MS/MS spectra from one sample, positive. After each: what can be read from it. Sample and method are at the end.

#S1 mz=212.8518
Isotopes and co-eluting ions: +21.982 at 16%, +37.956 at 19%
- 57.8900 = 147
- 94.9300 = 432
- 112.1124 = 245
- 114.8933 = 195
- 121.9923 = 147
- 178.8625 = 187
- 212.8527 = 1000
Likely inorganic or metal-containing ion. Confidence 0.80. Elutes at 7.0 min. CE 35.

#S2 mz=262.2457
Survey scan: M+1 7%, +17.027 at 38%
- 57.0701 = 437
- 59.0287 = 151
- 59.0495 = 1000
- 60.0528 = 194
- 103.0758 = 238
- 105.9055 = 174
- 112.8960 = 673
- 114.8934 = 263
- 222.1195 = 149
Tentatively 1-[2-(2-methoxyethoxy)ethoxy]decane, CCCCCCCCCCOCCOCCOC or a related isomer (C15H32O3, [M+H]+). Class: Organooxygen compounds. The selected precursor is its M+1 isotope peak. Confidence 0.50. Elutes at 7.0 min. CE 35.

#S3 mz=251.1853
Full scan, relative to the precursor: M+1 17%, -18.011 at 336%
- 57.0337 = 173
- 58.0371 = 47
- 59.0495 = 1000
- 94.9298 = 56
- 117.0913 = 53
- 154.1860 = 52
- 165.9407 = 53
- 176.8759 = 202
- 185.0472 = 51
[M+H]+ of C12H26O5; best candidate, uncertain: Tetrapropylene glycol, CC(O)COC(C)COC(C)COC(C)CO. Class: Organooxygen compounds. Confidence 0.53. Elutes at 7.0 min. CE 35.
Fragment ions: 57.0337 C3H5O+ | 59.0495 C3H7O+ | 117.0913 C6H13O2+
Ranked candidates for C12H26O5 [M+H]+: Tetrapropylene glycol, CC(O)COC(C)COC(C)COC(C)CO, p=53% | CC(O)COC(C)COCC(C)OCC(C)O, p=6% | 1-[2-[2-(2-hydroxypropoxy)propoxy]propoxy]propan-2-ol, CC(O)COCC(C)OCC(C)OCC(C)O, p=5% | CC(O)COCC(C)OC(C)COCC(C)O, p=5% | 3-[3-[3-(3-hydroxypropoxy)propoxy]propoxy]propan-1-ol, OCCCOCCCOCCCOCCCO, p=5% | none of these, p=26%

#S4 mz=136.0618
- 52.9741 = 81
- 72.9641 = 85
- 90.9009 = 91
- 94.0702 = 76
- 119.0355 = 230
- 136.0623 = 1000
Ion formula C5H6N5+; adduct and structure open. Elutes at 7.0 min. CE 35.

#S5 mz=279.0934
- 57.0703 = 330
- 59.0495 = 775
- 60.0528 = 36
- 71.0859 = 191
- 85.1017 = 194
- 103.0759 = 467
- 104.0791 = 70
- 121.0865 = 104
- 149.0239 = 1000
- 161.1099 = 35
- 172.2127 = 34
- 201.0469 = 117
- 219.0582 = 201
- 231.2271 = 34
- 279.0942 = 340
Tentative composition C18H16OP+. The spectrum may be mixed. Elutes at 7.0 min. CE 35.

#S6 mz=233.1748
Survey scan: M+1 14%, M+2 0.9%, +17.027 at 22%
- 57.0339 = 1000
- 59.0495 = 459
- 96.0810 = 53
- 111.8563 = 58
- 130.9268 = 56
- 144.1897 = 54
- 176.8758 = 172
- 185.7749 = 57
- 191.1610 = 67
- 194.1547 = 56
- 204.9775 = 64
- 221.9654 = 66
Ion formula C12H25O4+; adduct and structure open. A better scan would help confirm this. Confidence 0.91. Elutes at 7.0 min. CE 35.
Fragment ions: 57.0339 C3H5O+ | 59.0495 C3H7O+
Ranked candidates for C12H24O4 [M+H]+: 3-[3-(3-prop-2-enoxypropoxy)propoxy]propan-1-ol, C=CCOCCCOCCCOCCCO, p=4% | CC=COCC(C)OCC(C)OCC(C)O, p=4% | CC=COC(C)COCC(C)OCC(C)O (in silico), p=3% | none of these, p=89%

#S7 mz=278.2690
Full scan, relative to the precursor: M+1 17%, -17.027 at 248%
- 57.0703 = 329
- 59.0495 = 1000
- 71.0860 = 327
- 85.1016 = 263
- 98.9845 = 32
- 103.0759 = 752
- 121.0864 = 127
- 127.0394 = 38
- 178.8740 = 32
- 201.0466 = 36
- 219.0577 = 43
Tentatively 1-[2-(2-methoxyethoxy)ethoxy]decane, CCCCCCCCCCOCCOCCOC or a related isomer (C15H32O3, [M+NH4]+). Confidence 0.52. Elutes at 7.0 min. CE 35.
Fragment ions: 57.0703 C4H9+ | 59.0495 C3H7O+ | 71.0860 C5H11+ | 85.1016 C6H13+ | 103.0759 C5H11O2+ | 121.0864 C5H13O3+
Ranked candidates for C15H32O3 [M+NH4]+: 1-[2-(2-methoxyethoxy)ethoxy]decane, CCCCCCCCCCOCCOCCOC, p=52% | 2-(1-decoxypropan-2-yloxy)ethanol, CCCCCCCCCCOCC(C)OCCO, p=4% | none of these, p=44%

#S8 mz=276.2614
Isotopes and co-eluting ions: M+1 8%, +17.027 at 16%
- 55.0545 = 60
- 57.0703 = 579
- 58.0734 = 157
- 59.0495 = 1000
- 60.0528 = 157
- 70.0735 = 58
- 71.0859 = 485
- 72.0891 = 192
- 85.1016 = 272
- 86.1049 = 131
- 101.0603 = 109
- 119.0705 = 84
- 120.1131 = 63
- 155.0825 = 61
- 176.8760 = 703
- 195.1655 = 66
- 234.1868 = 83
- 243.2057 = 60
Ion C16H35O3+, likely [M+H]+ of C16H34O3; structure open. The selected precursor is its M+1 isotope peak. Confidence 0.90. Elutes at 7.0 min. CE 35.

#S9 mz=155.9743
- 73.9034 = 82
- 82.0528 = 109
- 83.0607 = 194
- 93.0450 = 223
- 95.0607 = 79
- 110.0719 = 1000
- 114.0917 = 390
Unassigned. The spectrum may be mixed. Elutes at 7.0 min. CE 35.

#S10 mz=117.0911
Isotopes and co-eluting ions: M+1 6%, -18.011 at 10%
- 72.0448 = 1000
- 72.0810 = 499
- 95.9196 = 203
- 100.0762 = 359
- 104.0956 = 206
Ion C6H13O2+, likely [M+H]+ of C6H12O2; structure open. Much of the strong signal is not assigned to this ion. Elutes at 7.0 min. CE 35.

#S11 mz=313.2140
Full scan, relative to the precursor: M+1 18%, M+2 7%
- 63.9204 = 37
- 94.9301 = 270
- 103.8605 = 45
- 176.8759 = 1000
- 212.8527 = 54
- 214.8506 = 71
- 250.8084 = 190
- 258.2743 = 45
Ion formula C16H34KO3+; adduct and structure open. This ion alone may not settle the call. Much of the strong signal is not assigned to this ion. Elutes at 7.1 min. CE 35.

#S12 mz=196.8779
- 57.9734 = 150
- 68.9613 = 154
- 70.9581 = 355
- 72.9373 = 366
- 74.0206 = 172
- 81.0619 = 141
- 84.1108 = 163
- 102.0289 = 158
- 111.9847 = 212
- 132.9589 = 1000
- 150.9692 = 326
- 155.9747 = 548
Likely inorganic or metal-containing ion. Confidence 0.80. The spectrum may be mixed. Elutes at 7.1 min. CE 35.

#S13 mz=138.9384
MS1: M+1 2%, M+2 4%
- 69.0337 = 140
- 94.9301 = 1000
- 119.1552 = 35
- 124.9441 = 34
Likely inorganic or metal-containing ion. Confidence 0.65. Elutes at 7.1 min. CE 35.

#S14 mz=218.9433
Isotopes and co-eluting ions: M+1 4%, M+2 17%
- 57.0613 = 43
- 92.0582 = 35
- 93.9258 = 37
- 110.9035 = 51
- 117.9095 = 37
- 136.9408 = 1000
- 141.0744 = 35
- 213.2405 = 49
Likely inorganic or metal-containing ion. Confidence 0.65. Elutes at 7.1 min. CE 35.

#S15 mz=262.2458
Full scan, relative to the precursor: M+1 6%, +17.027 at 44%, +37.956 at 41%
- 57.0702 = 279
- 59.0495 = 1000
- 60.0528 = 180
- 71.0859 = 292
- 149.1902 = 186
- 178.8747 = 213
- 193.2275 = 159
Ion C15H33O3+, likely [M+H]+ of C15H32O3; structure open. The selected precursor is its M+1 isotope peak. Confidence 0.77. Elutes at 7.1 min. CE 35.

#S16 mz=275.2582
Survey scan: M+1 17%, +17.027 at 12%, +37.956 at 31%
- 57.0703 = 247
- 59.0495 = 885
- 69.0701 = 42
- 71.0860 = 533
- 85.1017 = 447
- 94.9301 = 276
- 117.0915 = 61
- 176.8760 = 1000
Ion C16H35O3+, likely [M+H]+ of C16H34O3; structure open. Confidence 0.99. Elutes at 7.1 min. CE 35.
Fragment ions: 57.0703 C4H9+ | 59.0495 C3H7O+ | 69.0701 C5H9+ | 71.0860 C5H11+ | 85.1017 C6H13+ | 117.0915 C6H13O2+
Ranked candidates for C16H34O3 [M+H]+: 1-(1-decoxypropan-2-yloxy)propan-2-ol, CCCCCCCCCCOCC(C)OCC(C)O, p=17% | 2-(2-decoxypropoxy)propan-1-ol, CCCCCCCCCCOC(C)COC(C)CO, p=4% | none of these, p=79%

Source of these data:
Organism or sample type: Vibrio cholerae
Mass spectrometer: Thermo Fusion Orbitrap
Method: hilic pos
Material: bacterial cells
Strain: N16961 background
Run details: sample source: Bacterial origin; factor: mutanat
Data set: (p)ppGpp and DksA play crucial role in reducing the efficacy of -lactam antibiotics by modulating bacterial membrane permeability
